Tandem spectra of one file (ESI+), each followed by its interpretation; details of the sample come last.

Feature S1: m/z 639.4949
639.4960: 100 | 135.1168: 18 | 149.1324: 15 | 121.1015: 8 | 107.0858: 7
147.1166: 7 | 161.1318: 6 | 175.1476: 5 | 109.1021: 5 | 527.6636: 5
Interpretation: Fragments with one fitting formula: 161.1318 C12H17+, 149.1324 C11H17+, 147.1166 C11H15+, 135.1168 C10H15+, 107.0858 C8H11+. RT 8.9 min.

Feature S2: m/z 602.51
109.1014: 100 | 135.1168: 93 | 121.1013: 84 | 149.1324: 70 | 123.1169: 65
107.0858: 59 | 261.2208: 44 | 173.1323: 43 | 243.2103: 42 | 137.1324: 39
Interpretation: Fragments with one fitting formula: 173.1323 C13H17+, 149.1324 C11H17+, 137.1324 C10H17+, 135.1168 C10H15+, 123.1169 C9H15+, 109.1014 C8H13+, 107.0858 C8H11+. RT 8.8 min.

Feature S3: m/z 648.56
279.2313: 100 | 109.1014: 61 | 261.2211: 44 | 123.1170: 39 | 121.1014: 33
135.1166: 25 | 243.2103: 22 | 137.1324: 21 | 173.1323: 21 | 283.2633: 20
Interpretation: Fragments with one fitting formula: 173.1323 C13H17+, 137.1324 C10H17+, 135.1166 C10H15+, 123.1170 C9H15+, 109.1014 C8H13+. RT 8.6 min.

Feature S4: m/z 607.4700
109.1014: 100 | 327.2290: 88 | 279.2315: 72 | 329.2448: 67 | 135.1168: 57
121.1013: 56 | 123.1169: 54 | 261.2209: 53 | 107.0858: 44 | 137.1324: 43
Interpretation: Fragments with one fitting formula: 137.1324 C10H17+, 135.1168 C10H15+, 123.1169 C9H15+, 109.1014 C8H13+, 107.0858 C8H11+. RT 8.8 min.

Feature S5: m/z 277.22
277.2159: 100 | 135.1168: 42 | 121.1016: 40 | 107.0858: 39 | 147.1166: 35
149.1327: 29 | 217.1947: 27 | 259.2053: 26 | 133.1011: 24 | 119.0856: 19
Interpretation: Unknown. RT 8.6 min.

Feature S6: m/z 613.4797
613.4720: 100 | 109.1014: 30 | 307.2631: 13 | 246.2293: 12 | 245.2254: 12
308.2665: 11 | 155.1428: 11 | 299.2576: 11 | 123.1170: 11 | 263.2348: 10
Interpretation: Fragments with one fitting formula: 155.1428 C10H19O+, 123.1170 C9H15+, 109.1014 C8H13+. RT 8.9 min.

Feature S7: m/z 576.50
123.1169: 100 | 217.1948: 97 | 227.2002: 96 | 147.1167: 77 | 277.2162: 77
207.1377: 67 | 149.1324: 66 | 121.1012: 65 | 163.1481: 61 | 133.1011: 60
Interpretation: Fragments with one fitting formula: 163.1481 C12H19+, 149.1324 C11H17+, 147.1167 C11H15+, 133.1011 C10H13+, 123.1169 C9H15+. RT 8.6 min.

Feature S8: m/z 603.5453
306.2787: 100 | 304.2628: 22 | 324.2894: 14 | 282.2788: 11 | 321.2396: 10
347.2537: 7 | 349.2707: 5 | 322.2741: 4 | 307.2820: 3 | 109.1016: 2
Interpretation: No annotation. RT 8.7 min.

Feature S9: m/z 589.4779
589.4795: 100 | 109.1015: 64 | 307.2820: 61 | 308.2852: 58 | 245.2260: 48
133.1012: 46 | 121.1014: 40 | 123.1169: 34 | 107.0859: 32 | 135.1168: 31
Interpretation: Fragments with one fitting formula: 135.1168 C10H15+, 133.1012 C10H13+, 123.1169 C9H15+, 109.1015 C8H13+, 107.0859 C8H11+. RT 8.7 min.

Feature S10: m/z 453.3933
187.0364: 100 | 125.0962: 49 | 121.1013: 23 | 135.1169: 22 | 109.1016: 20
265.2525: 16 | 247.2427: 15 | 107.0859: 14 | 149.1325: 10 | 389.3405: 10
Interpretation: Fragments with one fitting formula: 149.1325 C11H17+, 135.1169 C10H15+, 125.0962 C8H13O+, 109.1016 C8H13+, 107.0859 C8H11+. RT 8.4 min.

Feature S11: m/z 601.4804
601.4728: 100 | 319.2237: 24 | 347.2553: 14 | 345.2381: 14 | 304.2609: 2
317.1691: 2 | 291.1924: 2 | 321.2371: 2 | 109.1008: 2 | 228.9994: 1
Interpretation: Fragments with one fitting formula: 109.1008 C8H13+. RT 8.6 min.

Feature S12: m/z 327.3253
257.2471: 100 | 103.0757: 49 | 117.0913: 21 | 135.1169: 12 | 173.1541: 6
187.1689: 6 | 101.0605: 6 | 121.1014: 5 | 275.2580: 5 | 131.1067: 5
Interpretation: Fragments with one fitting formula: 173.1541 C10H21O2+, 117.0913 C6H13O2+, 103.0757 C5H11O2+. RT 8.4 min.

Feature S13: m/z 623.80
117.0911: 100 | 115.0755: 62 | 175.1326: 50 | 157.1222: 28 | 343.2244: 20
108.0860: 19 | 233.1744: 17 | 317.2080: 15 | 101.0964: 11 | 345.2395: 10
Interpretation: Fragments with one fitting formula: 157.1222 C9H17O2+, 117.0911 C6H13O2+, 115.0755 C6H11O2+, 101.0964 C6H13O+. RT 8.5 min.

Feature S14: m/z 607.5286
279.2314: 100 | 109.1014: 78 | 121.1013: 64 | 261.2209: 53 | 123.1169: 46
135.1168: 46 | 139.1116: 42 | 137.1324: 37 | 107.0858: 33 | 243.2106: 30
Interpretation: Fragments with one fitting formula: 139.1116 C9H15O+, 137.1324 C10H17+, 135.1168 C10H15+, 123.1169 C9H15+, 109.1014 C8H13+, 107.0858 C8H11+. RT 8.8 min.

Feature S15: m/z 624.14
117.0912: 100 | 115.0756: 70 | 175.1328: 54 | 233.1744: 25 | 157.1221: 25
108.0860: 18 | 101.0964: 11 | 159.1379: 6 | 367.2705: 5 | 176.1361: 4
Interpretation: Fragments with one fitting formula: 159.1379 C9H19O2+, 157.1221 C9H17O2+, 117.0912 C6H13O2+, 115.0756 C6H11O2+, 101.0964 C6H13O+. RT 8.5 min.

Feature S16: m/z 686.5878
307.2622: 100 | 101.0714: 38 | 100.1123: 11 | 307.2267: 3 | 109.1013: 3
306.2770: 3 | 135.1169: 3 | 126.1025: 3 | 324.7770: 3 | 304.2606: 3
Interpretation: Fragments with one fitting formula: 101.0714 C4H9N2O+, 100.1123 C6H14N+. RT 8.7 min.

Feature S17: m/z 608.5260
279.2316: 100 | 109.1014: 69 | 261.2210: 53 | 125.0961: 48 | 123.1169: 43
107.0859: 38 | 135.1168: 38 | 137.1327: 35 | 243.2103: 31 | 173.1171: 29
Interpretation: Fragments with one fitting formula: 173.1171 C9H17O3+, 137.1327 C10H17+, 135.1168 C10H15+, 125.0961 C8H13O+, 123.1169 C9H15+, 109.1014 C8H13+, 107.0859 C8H11+. RT 8.5 min.

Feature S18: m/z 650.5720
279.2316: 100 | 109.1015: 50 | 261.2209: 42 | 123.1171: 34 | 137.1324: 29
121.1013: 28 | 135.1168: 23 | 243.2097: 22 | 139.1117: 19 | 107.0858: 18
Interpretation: Fragments with one fitting formula: 139.1117 C9H15O+, 137.1324 C10H17+, 135.1168 C10H15+, 123.1171 C9H15+, 109.1015 C8H13+, 107.0858 C8H11+. RT 8.8 min.

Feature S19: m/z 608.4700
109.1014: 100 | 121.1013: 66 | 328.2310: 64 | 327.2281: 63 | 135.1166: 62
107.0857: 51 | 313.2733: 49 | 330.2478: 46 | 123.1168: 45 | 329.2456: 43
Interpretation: Fragments with one fitting formula: 135.1166 C10H15+, 123.1168 C9H15+, 109.1014 C8H13+, 107.0857 C8H11+. RT 8.8 min.

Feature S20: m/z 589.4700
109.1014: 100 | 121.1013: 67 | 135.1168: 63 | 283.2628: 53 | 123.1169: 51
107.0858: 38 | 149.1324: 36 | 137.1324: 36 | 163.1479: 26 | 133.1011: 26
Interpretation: Fragments with one fitting formula: 163.1479 C12H19+, 149.1324 C11H17+, 137.1324 C10H17+, 135.1168 C10H15+, 133.1011 C10H13+, 123.1169 C9H15+, 109.1014 C8H13+, 107.0858 C8H11+. RT 8.8 min.

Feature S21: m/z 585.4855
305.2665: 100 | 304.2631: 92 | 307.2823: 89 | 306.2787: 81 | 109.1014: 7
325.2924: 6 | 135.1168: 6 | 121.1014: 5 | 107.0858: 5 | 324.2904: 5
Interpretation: Fragments with one fitting formula: 135.1168 C10H15+, 109.1014 C8H13+. RT 8.5 min.

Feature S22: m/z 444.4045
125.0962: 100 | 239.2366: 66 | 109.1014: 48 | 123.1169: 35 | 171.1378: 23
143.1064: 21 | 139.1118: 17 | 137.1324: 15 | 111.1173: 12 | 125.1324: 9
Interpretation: Fragments with one fitting formula: 171.1378 C10H19O2+, 143.1064 C8H15O2+, 139.1118 C9H15O+, 137.1324 C10H17+, 125.1324 C9H17+, 125.0962 C8H13O+, 123.1169 C9H15+, 111.1173 C8H15+, 109.1014 C8H13+. RT 8.4 min.

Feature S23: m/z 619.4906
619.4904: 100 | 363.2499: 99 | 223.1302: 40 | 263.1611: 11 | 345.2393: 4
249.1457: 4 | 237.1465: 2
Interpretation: No confident match or formula. RT 8.6 min.

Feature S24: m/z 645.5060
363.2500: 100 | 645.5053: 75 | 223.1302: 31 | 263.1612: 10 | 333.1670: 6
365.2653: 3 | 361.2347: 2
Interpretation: Not annotated. RT 8.5 min.

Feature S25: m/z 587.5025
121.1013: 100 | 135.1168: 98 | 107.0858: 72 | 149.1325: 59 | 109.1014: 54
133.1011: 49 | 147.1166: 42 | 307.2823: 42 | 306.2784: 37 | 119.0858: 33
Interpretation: Fragments with one fitting formula: 149.1325 C11H17+, 147.1166 C11H15+, 135.1168 C10H15+, 133.1011 C10H13+, 119.0858 C9H11+, 109.1014 C8H13+, 107.0858 C8H11+. RT 8.7 min.

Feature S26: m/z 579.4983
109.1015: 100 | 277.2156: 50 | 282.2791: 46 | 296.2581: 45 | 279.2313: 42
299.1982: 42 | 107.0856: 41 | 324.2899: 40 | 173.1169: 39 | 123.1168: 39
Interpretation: Fragments with one fitting formula: 123.1168 C9H15+, 109.1015 C8H13+, 107.0856 C8H11+. RT 8.4 min.

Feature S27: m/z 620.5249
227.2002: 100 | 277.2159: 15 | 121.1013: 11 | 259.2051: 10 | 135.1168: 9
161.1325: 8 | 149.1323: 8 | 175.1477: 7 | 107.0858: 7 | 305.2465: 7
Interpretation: Fragments with one fitting formula: 161.1325 C12H17+, 149.1323 C11H17+, 135.1168 C10H15+, 107.0858 C8H11+. RT 8.5 min.

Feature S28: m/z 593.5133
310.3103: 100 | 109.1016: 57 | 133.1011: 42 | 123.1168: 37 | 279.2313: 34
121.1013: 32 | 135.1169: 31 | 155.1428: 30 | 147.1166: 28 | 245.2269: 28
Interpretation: Fragments with one fitting formula: 155.1428 C10H19O+, 147.1166 C11H15+, 135.1169 C10H15+, 133.1011 C10H13+, 123.1168 C9H15+, 109.1016 C8H13+. RT 8.7 min.

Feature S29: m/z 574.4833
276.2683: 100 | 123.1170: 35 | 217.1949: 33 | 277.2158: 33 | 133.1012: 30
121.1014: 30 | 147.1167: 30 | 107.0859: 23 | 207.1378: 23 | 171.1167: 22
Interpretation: Fragments with one fitting formula: 171.1167 C13H15+, 147.1167 C11H15+, 133.1012 C10H13+, 123.1170 C9H15+, 107.0859 C8H11+. RT 8.5 min.

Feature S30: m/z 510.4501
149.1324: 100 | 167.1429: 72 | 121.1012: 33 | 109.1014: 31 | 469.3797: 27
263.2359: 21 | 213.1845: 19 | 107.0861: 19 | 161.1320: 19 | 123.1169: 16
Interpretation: Fragments with one fitting formula: 167.1429 C11H19O+, 161.1320 C12H17+, 149.1324 C11H17+, 123.1169 C9H15+, 109.1014 C8H13+, 107.0861 C8H11+. RT 8.5 min.

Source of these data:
Listed for the study as a whole: Homo sapiens, Felis catus
Instrument: qExactive
This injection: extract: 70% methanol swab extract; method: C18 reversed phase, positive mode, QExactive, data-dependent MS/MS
Project: Fermentation Festival Samples GNPS
